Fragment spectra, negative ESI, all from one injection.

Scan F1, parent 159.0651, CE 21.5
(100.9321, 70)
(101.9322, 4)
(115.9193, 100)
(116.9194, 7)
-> Reads as inorganic or metal-containing ion. Confidence 0.80. The spectrum may be mixed. Eluted at 1399 s.

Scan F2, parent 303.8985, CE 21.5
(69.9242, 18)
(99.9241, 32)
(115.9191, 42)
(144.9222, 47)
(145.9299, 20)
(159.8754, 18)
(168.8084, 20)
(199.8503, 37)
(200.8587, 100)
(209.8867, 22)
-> Reads as inorganic or metal-containing ion. Confidence 0.80. Eluted at 1399 s.

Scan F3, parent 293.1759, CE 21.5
(108.9234, 8)
(199.8480, 10)
(200.8581, 16)
(221.1541, 64) C14H21O2- (C3H4O2 lost)
(236.1051, 100) C13H16O4-•
(246.7921, 9)
(255.0158, 11)
(260.8778, 21)
(293.1765, 62) C17H25O4- (precursor)
-> Ion formula probably C17H25O4-. The call may need more than this one scan. Confidence 0.84. Eluted at 1399 s.

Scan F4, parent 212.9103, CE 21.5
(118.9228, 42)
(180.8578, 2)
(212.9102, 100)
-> Reads as inorganic or metal-containing ion. Confidence 0.80. Eluted at 1400 s.

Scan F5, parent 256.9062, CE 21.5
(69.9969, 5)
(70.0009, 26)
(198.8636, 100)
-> Reads as inorganic or metal-containing ion. A better scan would help confirm this. Confidence 0.78. Eluted at 1400 s.

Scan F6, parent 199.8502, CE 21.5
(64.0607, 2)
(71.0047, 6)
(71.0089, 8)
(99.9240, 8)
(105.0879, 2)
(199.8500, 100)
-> Reads as inorganic or metal-containing ion. A better scan would help confirm this. Confidence 0.78. Eluted at 1400 s.

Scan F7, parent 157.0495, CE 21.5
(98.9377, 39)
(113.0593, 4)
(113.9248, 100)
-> Reads as inorganic or metal-containing ion. Confidence 0.80. The spectrum may be mixed. Eluted at 1400 s.

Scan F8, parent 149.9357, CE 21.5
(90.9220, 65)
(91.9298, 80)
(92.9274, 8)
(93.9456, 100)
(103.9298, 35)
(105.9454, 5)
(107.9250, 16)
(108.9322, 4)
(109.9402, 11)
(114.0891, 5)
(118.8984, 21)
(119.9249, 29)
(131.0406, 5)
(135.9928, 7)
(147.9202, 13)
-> Reads as inorganic or metal-containing ion. Confidence 0.80. Eluted at 1401 s.

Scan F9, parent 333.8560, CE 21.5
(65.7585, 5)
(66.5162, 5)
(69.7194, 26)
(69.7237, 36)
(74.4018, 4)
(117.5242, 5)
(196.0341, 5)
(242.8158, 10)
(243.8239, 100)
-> Reads as inorganic or metal-containing ion. A better scan would help confirm this. Confidence 0.78. Eluted at 1401 s.

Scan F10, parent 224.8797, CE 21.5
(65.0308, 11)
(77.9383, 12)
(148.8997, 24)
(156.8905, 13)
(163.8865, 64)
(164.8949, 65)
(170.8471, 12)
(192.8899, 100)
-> Reads as inorganic or metal-containing ion. Confidence 0.80. Eluted at 1401 s.

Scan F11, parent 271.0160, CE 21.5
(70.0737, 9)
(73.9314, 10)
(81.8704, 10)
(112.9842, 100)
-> Reads as inorganic or metal-containing ion. Confidence 0.65. Eluted at 1401 s.

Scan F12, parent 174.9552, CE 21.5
(99.9241, 6)
(118.9645, 5) C2ClN2O2- (C2O2 lost)
(146.9600, 100) C3ClN2O3- (CO lost)
(174.9550, 25) C4ClN2O4- (precursor)
-> Ion formula probably C4ClN2O4-. Confidence 0.63. Eluted at 1402 s.
Chance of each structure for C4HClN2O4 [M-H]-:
- 1-chloro-1,3-diazinane-2,4,5,6-tetrone, O=C1NC(=O)N(Cl)C(=O)C1=O, p=0.13
- O=C1NC(=O)C(=O)N(Cl)C1=O (in silico), p=0.09
- not listed, p=0.78

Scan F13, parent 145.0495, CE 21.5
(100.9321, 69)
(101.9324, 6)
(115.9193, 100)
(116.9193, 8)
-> Reads as inorganic or metal-containing ion. Confidence 0.80. The spectrum may be mixed. Eluted at 1402 s.

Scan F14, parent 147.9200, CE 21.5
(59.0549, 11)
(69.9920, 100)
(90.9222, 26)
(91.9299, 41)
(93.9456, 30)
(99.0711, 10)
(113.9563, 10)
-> Reads as inorganic or metal-containing ion. Confidence 0.80. Eluted at 1402 s.

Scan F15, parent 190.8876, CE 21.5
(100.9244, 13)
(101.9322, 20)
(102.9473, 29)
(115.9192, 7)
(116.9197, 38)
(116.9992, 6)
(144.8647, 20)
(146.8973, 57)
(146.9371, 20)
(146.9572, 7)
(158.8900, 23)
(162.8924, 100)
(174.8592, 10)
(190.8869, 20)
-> Reads as inorganic or metal-containing ion. Confidence 0.80. The spectrum may be mixed. Eluted at 1403 s.

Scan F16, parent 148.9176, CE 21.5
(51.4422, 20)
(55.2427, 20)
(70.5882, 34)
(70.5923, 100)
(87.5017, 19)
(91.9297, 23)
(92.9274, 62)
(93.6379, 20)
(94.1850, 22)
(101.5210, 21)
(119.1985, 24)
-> Reads as inorganic or metal-containing ion. A better scan would help confirm this. Confidence 0.78. Eluted at 1403 s.

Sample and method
Source: Solanum lycopersicum
Mass spectrometer: Thermo Q Exactive Plus Orbitrap
Preparation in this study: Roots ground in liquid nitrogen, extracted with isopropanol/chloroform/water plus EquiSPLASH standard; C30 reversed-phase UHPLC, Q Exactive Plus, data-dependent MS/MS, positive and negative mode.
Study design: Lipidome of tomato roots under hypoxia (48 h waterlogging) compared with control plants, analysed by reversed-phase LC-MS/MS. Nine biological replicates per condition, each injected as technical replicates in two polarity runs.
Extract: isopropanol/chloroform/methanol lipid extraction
Material: roots
Method: C30 reversed phase, negative mode
Strain: Moneymaker
Treatment: hypoxia (48 h waterlogging)
Study: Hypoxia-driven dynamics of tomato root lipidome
